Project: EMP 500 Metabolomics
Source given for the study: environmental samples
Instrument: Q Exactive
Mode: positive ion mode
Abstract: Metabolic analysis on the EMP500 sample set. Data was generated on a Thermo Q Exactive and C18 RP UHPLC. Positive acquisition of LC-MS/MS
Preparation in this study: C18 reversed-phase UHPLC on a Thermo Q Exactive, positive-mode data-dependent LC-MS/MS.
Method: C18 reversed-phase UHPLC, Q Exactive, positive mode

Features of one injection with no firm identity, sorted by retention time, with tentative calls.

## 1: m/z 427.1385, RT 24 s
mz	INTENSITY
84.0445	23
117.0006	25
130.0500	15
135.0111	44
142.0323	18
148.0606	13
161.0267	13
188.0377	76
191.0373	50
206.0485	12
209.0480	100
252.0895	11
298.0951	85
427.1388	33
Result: Precursor loses C5H7NO3 to 298.0951. By mass alone: 130.0500 C5H8NO3+, 84.0445 C4H6NO+. Tentative formulas, best first: C15H27N2O10S+ (score 0.18, explains 97%).

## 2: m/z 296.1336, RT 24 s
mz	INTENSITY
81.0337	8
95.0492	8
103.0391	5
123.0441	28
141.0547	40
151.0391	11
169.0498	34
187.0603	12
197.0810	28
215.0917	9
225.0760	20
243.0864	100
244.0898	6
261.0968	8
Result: A weak lead: MG 8:2;O4, C11H18O8, [M+NH4]+.
Fragment ions: 261.0968: C11H17O7+ (loss of H2O + NH3); 243.0864: C11H15O6+ (loss of 2 H2O + NH3); 225.0760: C11H13O5+ (loss of H9NO3); 215.0917: C10H15O5+ (loss of CH7NO3); 197.0810: C10H13O4+ (loss of CH9NO4); 187.0603: C8H11O5+; 169.0498: C8H9O4+; 151.0391: C8H7O3+; 141.0547: C7H9O3+; 123.0441: C7H7O2+; 103.0391: C4H7O3+; 95.0492: C6H7O+; 81.0337: C5H5O+

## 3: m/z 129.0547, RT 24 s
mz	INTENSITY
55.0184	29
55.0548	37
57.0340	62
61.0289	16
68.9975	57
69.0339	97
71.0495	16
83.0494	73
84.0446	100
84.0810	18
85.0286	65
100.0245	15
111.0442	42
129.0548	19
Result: Precursor loses H2O to 111.0442, CH2O2 to 83.0494, C2H4O2 to 69.0339, C2H2O3 to 55.0548. By mass alone: 111.0442 C6H7O2+, 85.0286 C4H5O2+, 84.0446 C4H6NO+, 83.0494 C5H7O+, 71.0495 C4H7O+, 69.0339 C4H5O+, 61.0289 C2H5O2+, 57.0340 C3H5O+, 55.0548 C4H7+, 55.0184 C3H3O+.

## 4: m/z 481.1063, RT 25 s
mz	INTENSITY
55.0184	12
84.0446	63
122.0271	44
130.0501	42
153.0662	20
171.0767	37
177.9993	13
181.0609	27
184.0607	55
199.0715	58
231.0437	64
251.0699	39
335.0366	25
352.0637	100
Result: Precursor loses C5H7NO3 to 352.0637. By mass alone: 171.0767 C7H11N2O3+, 153.0662 C7H9N2O2+, 130.0501 C5H8NO3+, 84.0446 C4H6NO+, 55.0184 C3H3O+. Tentative formulas, best first: C24H21N2O7S+ (score 0.32, explains 97%).

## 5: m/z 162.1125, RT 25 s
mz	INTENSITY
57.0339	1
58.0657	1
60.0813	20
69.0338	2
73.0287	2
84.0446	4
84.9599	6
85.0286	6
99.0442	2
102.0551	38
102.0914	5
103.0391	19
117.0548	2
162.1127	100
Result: [M]+ of C7H16NO3, probably Carnitine, C[N+](C)(C)CC(O)CC(=O)O.
Possible structures for C7H16NO3 [M]+ (probability): Carnitine, C[N+](C)(C)CC(O)CC(=O)O (0.77); C[N+](C)(C)CC(O)C(=O)CO (in silico) (0.03); other (0.20)
Fragment ions: 162.1127: C7H16NO3+ precursor; 117.0548: C5H9O3+ (loss of C2H7N); 103.0391: C4H7O3+ from *CC(O)CC(=O)O; 102.0914: C5H12NO+ (loss of C2H4O2); 102.0551: C4H8NO2+ (loss of C3H8O); 99.0442: C5H7O2+ (loss of C2H9NO); 85.0286: C4H5O2+ acylcarnitine marker; 84.0446: C4H6NO+ (loss of C3H10O2); 73.0287: C3H5O2+ (loss of C4H11NO); 69.0338: C4H5O+ (loss of C3H11NO2); 60.0813: C3H10N+ protonated trimethylamine

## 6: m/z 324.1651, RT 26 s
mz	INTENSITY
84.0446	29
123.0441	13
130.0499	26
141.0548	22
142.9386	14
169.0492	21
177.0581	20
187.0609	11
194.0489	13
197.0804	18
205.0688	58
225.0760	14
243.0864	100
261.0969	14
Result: By mass alone: 130.0499 C5H8NO3+, 123.0441 C7H7O2+, 84.0446 C4H6NO+.

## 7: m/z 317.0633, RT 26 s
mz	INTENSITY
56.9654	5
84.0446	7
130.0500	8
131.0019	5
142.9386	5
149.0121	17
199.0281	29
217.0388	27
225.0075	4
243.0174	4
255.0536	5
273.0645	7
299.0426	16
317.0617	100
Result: Composition C11H18KO8+; not identified further. This ion alone may not settle the call.

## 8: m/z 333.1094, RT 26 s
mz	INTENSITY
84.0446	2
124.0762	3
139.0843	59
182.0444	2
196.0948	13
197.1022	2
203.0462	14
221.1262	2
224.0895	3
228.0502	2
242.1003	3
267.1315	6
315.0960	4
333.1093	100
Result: Ion C11H22N2NaO6S+, likely [M+Na]+ of C11H22N2O6S; structure open.
Possible structures for C11H22N2O6S [M+Na]+ (probability): CC(C)(CO)C(O)C(=O)NCCC(=O)NCCS(=O)O (in silico) (0.22); other (0.78)
Fragment ions: 333.1093: C11H22N2NaO6S+ precursor; 267.1315: C11H20N2NaO4+ (loss of H2O2S); 242.1003: C9H17NNaO5+ (loss of C2H5NOS); 224.0895: C9H15NNaO4+; 203.0462: C5H12N2NaO3S+; 196.0948: C8H15NNaO3+; 139.0843: C5H12N2NaO+; 124.0762: C7H10NO+

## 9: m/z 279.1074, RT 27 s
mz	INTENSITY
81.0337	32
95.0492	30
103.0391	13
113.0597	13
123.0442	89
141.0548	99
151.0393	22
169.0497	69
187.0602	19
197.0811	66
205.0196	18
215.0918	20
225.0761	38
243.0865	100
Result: Ion C11H19O8+, likely [M+H]+ of C11H18O8; structure open.
Fragment ions: 243.0865: C11H15O6+ (loss of 2 H2O); 225.0761: C11H13O5+ (loss of 3 H2O); 215.0918: C10H15O5+ (loss of CH2O2 + H2O); 197.0811: C10H13O4+ (loss of CH6O4); 187.0602: C8H11O5+ (loss of C3H8O3); 169.0497: C8H9O4+; 151.0393: C8H7O3+; 141.0548: C7H9O3+; 123.0442: C7H7O2+; 113.0597: C6H9O2+; 103.0391: C4H7O3+; 95.0492: C6H7O+; 81.0337: C5H5O+

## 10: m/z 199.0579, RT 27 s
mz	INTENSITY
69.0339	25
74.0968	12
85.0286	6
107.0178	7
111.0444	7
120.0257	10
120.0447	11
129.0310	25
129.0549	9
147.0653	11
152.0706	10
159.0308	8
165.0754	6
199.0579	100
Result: Composition C7H12NaO5+; not identified further. A better scan would help confirm this.

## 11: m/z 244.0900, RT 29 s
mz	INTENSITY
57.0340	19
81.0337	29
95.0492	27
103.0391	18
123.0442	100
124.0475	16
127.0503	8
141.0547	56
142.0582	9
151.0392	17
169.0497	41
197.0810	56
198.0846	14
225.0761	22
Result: By mass alone: 103.0391 C4H7O3+, 57.0340 C3H5O+.

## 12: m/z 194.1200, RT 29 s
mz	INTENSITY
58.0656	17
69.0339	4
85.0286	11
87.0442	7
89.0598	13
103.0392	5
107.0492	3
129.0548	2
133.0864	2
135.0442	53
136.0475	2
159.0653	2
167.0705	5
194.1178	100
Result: Ion C11H16NO2+, likely [M+H]+ of C11H15NO2; structure open.
Possible structures for C11H15NO2 [M+H]+ (probability): Butyl 4-aminobenzoate, CCCCOC(=O)c1ccc(N)cc1 (0.20); pentyl pyridine-4-carboxylate, CCCCCOC(=O)c1ccncc1 (0.04); other (0.76)
Fragment ions: 194.1178: C11H16NO2+ precursor; 135.0442: C8H7O2+ (loss of C3H9N); 107.0492: C7H7O+ (loss of C4H9NO); 87.0442: C4H7O2+; 85.0286: C4H5O2+; 69.0339: C4H5O+; 58.0656: C3H8N+

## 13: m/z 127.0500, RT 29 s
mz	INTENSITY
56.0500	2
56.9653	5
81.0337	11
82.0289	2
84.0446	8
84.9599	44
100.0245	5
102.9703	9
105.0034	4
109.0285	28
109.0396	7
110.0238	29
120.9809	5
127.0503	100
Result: Composition C5H7N2O2+; not identified further.

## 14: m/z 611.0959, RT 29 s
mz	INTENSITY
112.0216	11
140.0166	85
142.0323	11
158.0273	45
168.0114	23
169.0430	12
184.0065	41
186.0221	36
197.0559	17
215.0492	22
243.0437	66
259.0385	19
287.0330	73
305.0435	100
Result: Tentative formulas, best first: C28H23N2O12S+ (score 0.12, explains 100%).

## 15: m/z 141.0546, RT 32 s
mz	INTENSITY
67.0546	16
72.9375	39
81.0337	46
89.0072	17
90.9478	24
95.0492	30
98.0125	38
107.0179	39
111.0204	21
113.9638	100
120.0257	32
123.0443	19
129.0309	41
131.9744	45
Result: Ion C7H9O3+, likely [M+H]+ of C7H8O3; structure open. Some main peaks are unassigned, so the spectrum may be mixed.
